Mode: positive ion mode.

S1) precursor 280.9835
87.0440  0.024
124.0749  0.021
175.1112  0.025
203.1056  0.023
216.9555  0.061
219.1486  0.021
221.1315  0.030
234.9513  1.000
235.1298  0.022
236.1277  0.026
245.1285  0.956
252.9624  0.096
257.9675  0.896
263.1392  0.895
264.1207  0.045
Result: Likely inorganic or metal-containing ion. A better scan would help confirm this. Confidence 0.78. RT = 2.4 min

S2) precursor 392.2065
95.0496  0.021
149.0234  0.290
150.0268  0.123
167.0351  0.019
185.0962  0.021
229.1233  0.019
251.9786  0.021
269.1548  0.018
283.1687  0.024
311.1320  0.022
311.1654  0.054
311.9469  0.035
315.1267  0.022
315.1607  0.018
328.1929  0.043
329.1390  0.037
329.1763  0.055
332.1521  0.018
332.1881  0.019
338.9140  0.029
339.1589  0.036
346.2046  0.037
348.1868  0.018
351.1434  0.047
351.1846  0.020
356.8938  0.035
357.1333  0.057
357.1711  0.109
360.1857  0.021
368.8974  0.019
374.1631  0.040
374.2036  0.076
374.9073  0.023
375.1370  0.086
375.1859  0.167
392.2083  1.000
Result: Fragments: 339.1589 C21H23O4+, 329.1390 C19H21O5+, 283.1687 C19H23O2+, 185.0962 C13H13O+, 149.0234 C8H5O3+, 95.0496 C6H7O+. Ion formula probably C21H30NO6+. RT = 2.5 min

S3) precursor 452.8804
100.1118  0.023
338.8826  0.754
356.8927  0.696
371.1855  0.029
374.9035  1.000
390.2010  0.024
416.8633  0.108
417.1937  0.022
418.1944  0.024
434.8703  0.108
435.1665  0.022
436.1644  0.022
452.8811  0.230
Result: Likely inorganic or metal-containing ion. Confidence 0.80. RT = 2.5 min

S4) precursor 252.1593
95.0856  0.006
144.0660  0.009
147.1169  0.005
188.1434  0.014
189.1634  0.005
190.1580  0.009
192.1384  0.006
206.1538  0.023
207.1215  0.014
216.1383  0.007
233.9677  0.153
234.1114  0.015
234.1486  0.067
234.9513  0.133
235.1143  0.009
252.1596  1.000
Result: Losses from the precursor: H2O to 234.1486, CH2O2 to 206.1538. Fragments: 234.1486 C14H20NO2+, 206.1538 C13H20NO+, 188.1434 C13H18N+. Ion formula probably C14H22NO3+. RT = 2.5 min

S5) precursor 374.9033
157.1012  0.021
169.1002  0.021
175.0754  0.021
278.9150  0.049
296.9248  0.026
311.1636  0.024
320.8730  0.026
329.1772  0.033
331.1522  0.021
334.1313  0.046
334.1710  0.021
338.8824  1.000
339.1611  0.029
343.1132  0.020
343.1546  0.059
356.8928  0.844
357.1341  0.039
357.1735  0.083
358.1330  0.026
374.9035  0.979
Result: Likely inorganic or metal-containing ion. Confidence 0.80. RT = 2.5 min

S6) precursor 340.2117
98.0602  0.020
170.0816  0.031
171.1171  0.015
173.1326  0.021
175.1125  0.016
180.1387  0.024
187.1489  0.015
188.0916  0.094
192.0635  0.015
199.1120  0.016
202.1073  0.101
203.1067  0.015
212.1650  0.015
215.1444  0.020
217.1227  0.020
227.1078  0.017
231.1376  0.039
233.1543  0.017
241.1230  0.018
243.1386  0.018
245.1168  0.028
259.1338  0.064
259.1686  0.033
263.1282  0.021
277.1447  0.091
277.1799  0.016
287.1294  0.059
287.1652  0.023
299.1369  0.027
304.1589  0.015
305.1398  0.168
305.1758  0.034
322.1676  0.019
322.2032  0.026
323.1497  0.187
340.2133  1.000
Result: Losses from the precursor: H2O + NH3 to 305.1758. Main product ions: 259.1686 C17H23O2+, 259.1338 C16H19O3+, 231.1376 C15H19O2+, 202.1073 C9H16NO4+, 188.0916 C8H14NO4+, 170.0816 C8H12NO3+. Ion formula probably C18H30NO5+. RT = 2.6 min

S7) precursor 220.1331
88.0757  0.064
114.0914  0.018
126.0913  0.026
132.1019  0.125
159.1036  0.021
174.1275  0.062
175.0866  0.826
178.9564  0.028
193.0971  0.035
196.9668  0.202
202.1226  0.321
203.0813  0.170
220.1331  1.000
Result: Losses from the precursor: H2O to 202.1226. Peaks explained: 202.1226 C13H16NO+, 174.1275 C12H16N+, 132.1019 C6H14NO2+, 88.0757 C4H10NO+. C13H18NO2+; most likely C13H17NO2 as [M+H]+. No structure assigned. RT = 2.6 min

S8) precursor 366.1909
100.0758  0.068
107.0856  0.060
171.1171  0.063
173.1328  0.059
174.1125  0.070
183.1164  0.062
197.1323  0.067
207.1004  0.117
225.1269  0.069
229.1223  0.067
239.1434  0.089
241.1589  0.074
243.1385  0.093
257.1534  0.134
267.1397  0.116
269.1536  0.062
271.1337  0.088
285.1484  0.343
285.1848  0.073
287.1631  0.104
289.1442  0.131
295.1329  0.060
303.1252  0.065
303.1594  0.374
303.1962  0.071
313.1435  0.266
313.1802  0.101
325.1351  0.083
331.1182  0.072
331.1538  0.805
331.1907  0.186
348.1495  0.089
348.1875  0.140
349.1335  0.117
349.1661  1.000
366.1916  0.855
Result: Losses from the precursor: H2O + NH3 to 331.1538. Fragment formulas: 331.1538 C19H23O5+, 313.1435 C19H21O4+, 303.1594 C18H23O4+, 289.1442 C17H21O4+, 285.1484 C18H21O3+, 257.1534 C17H21O2+. C19H28NO6+; most likely C19H24O6 as [M+NH4]+. No structure assigned. Confidence 0.97. RT = 2.6 min

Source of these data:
Source given for the study: environmental samples
Instrument: Q Exactive
Extract: solid phase extraction (PPL), methanol
Material: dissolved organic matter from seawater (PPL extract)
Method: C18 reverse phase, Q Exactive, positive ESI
Title: Lab ETNP 2017 and 2018
Keywords: DOM, marine metabolomes
